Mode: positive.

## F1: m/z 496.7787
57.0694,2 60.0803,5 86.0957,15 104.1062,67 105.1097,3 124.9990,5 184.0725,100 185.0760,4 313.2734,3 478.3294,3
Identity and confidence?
Low-mass fragments fit 104.1062 C5H14NO+, 86.0957 C5H12N+. Often a marker: 104.1062 (choline); isomers are possible. RT = 14.2 min

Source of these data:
Instrument: Orbitrap Fusion Lumos
Method: C18 HSS T3, positive mode
Run type: blank
Dataset: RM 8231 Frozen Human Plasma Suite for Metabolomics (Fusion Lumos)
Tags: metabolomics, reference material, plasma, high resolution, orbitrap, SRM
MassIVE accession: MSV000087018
